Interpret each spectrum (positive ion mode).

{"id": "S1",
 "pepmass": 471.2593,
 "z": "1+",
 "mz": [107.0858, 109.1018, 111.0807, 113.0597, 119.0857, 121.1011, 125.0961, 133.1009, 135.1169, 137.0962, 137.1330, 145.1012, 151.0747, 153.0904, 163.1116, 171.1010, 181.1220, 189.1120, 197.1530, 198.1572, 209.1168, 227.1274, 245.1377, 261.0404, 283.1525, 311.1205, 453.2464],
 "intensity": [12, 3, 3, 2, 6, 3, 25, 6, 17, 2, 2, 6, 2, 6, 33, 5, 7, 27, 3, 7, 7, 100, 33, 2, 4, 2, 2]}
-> Low-mass fragments fit 163.1116 C11H15O+, 145.1012 C11H13+, 135.1169 C10H15+, 133.1009 C10H13+, 125.0961 C8H13O+, 119.0857 C9H11+, 107.0858 C8H11+. Eluted at 4.3 min.

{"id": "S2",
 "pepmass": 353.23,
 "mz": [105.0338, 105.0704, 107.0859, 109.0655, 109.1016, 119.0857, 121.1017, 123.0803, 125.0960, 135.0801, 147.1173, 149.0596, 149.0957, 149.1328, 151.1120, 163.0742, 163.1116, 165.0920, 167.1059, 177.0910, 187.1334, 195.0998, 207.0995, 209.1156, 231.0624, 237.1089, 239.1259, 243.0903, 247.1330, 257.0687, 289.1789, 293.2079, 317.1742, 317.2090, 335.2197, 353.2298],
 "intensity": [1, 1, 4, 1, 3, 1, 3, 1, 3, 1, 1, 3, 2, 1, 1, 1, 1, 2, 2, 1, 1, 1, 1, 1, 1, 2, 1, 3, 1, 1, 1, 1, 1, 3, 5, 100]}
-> Low-mass fragments fit 151.1120 C10H15O+, 149.1328 C11H17+, 147.1173 C11H15+, 125.0960 C8H13O+, 123.0803 C8H11O+, 121.1017 C9H13+, 119.0857 C9H11+, 109.1016 C8H13+, 107.0859 C8H11+, 105.0704 C8H9+. Eluted at 4.3 min.

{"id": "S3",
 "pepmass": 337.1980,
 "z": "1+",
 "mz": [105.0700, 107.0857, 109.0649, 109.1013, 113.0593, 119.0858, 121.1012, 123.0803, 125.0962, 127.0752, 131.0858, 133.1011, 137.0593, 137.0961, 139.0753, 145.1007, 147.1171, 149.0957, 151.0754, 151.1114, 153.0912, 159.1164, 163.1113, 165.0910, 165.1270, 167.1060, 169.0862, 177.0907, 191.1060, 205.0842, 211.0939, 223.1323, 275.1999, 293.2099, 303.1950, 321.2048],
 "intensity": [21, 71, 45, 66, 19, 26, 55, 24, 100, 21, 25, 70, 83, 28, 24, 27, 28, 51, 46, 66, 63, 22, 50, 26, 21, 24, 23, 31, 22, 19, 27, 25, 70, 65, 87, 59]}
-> Low-mass fragments fit 169.0862 C9H13O3+, 159.1164 C12H15+, 147.1171 C11H15+, 145.1007 C11H13+, 137.0961 C9H13O+, 133.1011 C10H13+, 131.0858 C10H11+, 127.0752 C7H11O2+, 125.0962 C8H13O+, 123.0803 C8H11O+, 121.1012 C9H13+, 119.0858 C9H11+, 109.1013 C8H13+, 109.0649 C7H9O+, 107.0857 C8H11+, 105.0700 C8H9+. Eluted at 4.3 min.

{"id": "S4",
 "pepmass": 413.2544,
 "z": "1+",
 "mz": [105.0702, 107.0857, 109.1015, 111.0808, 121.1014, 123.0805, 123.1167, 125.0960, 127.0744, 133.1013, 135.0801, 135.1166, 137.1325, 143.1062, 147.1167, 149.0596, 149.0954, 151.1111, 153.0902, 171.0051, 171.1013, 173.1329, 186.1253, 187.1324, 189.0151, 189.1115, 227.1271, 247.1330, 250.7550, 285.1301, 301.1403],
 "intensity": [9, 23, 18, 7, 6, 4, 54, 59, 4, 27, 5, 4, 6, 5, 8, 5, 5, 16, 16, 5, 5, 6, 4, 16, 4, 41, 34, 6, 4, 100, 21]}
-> Low-mass fragments fit 173.1329 C13H17+, 147.1167 C11H15+, 137.1325 C10H17+, 133.1013 C10H13+, 125.0960 C8H13O+, 123.1167 C9H15+, 121.1014 C9H13+, 111.0808 C7H11O+, 109.1015 C8H13+, 107.0857 C8H11+, 105.0702 C8H9+. Eluted at 4.3 min.

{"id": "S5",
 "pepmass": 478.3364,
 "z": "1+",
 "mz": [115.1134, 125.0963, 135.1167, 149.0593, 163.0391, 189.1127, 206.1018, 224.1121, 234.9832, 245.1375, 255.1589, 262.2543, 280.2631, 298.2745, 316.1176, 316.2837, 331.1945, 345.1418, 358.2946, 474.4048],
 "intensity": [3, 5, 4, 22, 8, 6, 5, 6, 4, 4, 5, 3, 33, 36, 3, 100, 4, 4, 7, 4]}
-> Low-mass fragments fit 125.0963 C8H13O+. Eluted at 4.3 min.

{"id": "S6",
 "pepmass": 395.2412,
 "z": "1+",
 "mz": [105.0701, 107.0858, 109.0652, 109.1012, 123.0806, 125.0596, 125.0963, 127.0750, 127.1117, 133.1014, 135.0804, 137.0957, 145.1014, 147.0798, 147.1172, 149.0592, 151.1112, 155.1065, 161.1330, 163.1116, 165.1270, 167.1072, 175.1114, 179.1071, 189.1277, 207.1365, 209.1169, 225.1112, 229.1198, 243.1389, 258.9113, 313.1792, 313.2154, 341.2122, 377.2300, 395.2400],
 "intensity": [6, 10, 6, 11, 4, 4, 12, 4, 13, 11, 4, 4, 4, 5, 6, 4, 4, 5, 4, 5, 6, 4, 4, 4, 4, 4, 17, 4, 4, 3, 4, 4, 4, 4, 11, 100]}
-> Low-mass fragments fit 167.1072 C10H15O2+, 163.1116 C11H15O+, 161.1330 C12H17+, 155.1065 C9H15O2+, 147.1172 C11H15+, 145.1014 C11H13+, 135.0804 C9H11O+, 133.1014 C10H13+, 127.1117 C8H15O+, 125.0963 C8H13O+, 125.0596 C7H9O2+, 123.0806 C8H11O+, 109.1012 C8H13+, 109.0652 C7H9O+, 107.0858 C8H11+, 105.0701 C8H9+. Eluted at 4.3 min.

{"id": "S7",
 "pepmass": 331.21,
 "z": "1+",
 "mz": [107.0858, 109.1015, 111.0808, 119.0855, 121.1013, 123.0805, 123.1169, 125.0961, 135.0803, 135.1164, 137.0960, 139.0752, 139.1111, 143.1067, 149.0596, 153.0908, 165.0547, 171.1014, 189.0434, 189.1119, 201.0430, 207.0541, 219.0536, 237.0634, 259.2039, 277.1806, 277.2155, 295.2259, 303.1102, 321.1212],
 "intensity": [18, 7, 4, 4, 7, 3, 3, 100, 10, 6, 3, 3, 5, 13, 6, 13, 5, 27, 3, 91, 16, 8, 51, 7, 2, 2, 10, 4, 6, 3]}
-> Low-mass fragments fit 171.1014 C9H15O3+, 143.1067 C8H15O2+, 135.1164 C10H15+, 135.0803 C9H11O+, 125.0961 C8H13O+, 121.1013 C9H13+, 109.1015 C8H13+, 107.0858 C8H11+. Eluted at 4.3 min.

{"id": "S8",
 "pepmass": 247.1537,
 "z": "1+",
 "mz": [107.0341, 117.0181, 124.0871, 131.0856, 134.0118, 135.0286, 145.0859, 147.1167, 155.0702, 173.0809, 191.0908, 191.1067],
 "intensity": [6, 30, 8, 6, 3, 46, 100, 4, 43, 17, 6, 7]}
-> Low-mass fragments fit 145.0859 C7H13O3+. Eluted at 4.3 min.

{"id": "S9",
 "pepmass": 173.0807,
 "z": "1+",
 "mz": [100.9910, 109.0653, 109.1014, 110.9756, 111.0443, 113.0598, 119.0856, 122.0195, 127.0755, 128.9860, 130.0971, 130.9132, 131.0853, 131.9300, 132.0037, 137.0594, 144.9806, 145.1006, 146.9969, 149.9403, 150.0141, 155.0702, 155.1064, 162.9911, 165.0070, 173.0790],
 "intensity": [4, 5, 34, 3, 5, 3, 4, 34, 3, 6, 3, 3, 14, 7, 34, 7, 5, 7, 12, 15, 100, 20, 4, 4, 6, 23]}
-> Low-mass fragments fit 155.0702 C8H11O3+. Eluted at 4.3 min.

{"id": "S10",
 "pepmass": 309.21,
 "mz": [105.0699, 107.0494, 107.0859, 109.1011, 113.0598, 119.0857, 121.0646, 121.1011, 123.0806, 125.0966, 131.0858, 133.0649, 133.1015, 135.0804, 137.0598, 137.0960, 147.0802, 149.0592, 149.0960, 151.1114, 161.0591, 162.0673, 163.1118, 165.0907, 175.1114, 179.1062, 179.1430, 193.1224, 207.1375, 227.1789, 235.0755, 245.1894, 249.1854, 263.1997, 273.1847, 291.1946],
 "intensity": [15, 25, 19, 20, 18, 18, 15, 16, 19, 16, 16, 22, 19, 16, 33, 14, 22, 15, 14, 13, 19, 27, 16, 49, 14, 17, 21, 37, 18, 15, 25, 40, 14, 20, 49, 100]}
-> Low-mass fragments fit 133.1015 C10H13+, 131.0858 C10H11+, 121.1011 C9H13+, 119.0857 C9H11+, 109.1011 C8H13+, 107.0859 C8H11+, 107.0494 C7H7O+, 105.0699 C8H9+. Eluted at 4.3 min.

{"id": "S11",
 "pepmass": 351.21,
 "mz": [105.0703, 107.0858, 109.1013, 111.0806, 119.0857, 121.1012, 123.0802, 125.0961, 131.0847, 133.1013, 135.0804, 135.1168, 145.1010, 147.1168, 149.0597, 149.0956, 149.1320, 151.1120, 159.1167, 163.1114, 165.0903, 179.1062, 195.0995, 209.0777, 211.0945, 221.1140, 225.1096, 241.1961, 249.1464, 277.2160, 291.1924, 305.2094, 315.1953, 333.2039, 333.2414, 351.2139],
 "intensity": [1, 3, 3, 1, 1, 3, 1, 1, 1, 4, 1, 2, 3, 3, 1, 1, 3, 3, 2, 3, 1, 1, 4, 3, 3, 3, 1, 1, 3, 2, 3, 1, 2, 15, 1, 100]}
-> Low-mass fragments fit 159.1167 C12H15+, 151.1120 C10H15O+, 149.1320 C11H17+, 147.1168 C11H15+, 145.1010 C11H13+, 135.1168 C10H15+, 135.0804 C9H11O+, 133.1013 C10H13+, 131.0847 C10H11+, 125.0961 C8H13O+, 123.0802 C8H11O+, 121.1012 C9H13+, 119.0857 C9H11+, 111.0806 C7H11O+, 109.1013 C8H13+, 107.0858 C8H11+, 105.0703 C8H9+. Eluted at 4.3 min.

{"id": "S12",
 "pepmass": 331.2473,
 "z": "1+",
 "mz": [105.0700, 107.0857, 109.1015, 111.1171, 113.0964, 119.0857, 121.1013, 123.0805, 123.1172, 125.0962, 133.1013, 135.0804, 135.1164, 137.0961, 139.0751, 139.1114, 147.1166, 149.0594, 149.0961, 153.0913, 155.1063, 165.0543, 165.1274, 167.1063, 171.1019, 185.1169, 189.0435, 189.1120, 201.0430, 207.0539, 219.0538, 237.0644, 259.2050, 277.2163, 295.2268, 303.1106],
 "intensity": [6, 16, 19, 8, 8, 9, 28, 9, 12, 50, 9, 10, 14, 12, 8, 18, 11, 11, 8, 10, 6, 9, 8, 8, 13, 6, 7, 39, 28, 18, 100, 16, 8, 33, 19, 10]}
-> Low-mass fragments fit 171.1019 C9H15O3+, 133.1013 C10H13+, 125.0962 C8H13O+, 123.1172 C9H15+, 123.0805 C8H11O+, 121.1013 C9H13+, 119.0857 C9H11+, 113.0964 C7H13O+, 111.1171 C8H15+, 109.1015 C8H13+, 107.0857 C8H11+, 105.0700 C8H9+. Eluted at 4.3 min.

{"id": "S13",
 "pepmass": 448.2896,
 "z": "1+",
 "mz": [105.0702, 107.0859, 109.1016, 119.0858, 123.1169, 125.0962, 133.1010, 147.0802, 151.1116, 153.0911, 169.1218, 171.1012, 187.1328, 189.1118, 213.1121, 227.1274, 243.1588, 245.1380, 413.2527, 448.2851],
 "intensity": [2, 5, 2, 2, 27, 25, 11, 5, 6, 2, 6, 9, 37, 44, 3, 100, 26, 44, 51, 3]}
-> Low-mass fragments fit 151.1116 C10H15O+, 133.1010 C10H13+, 125.0962 C8H13O+, 123.1169 C9H15+, 107.0859 C8H11+. Eluted at 4.3 min.

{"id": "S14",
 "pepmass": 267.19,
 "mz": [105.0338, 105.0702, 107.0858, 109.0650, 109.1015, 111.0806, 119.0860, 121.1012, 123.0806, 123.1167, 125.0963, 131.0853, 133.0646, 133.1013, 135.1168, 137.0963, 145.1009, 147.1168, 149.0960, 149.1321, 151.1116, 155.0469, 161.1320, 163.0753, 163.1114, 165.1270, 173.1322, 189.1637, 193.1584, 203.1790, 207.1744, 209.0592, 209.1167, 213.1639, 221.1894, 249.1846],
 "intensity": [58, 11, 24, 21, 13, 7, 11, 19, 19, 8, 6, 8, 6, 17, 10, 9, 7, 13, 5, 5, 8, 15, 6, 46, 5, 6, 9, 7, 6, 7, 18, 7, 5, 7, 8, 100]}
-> Low-mass fragments fit 161.1320 C12H17+, 147.1168 C11H15+, 135.1168 C10H15+, 133.1013 C10H13+, 123.1167 C9H15+, 121.1012 C9H13+, 119.0860 C9H11+, 109.1015 C8H13+, 107.0858 C8H11+, 105.0702 C8H9+. Eluted at 4.3 min.

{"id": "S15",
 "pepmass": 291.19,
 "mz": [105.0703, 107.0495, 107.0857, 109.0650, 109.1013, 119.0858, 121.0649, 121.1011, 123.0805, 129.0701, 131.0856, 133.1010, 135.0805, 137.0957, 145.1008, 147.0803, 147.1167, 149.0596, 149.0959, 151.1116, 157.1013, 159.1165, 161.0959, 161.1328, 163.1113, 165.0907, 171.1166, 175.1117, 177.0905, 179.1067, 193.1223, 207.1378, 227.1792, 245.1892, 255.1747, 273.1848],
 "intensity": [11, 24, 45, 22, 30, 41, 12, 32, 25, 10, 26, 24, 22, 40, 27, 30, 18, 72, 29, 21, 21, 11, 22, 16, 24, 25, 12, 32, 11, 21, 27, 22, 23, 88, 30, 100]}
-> Low-mass fragments fit 171.1166 C13H15+, 161.1328 C12H17+, 159.1165 C12H15+, 157.1013 C12H13+, 147.1167 C11H15+, 145.1008 C11H13+, 133.1010 C10H13+, 131.0856 C10H11+, 129.0701 C10H9+, 121.1011 C9H13+, 119.0858 C9H11+, 109.1013 C8H13+, 107.0857 C8H11+, 105.0703 C8H9+. Eluted at 4.3 min.

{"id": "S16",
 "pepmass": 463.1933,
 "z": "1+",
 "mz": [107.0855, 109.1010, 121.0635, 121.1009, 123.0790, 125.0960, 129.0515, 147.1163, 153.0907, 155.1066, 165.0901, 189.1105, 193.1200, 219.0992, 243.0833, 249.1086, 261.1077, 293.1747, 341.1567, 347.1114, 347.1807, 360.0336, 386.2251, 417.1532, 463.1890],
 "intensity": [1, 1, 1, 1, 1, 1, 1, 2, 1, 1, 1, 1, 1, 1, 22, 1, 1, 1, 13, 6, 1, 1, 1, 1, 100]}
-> Low-mass fragments fit 155.1066 C9H15O2+, 147.1163 C11H15+, 125.0960 C8H13O+, 121.1009 C9H13+. Eluted at 4.4 min.

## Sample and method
MS platform: qExactive
This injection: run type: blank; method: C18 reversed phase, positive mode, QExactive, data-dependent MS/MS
Title: Fermentation Festival Samples GNPS
Tags: Fermentation
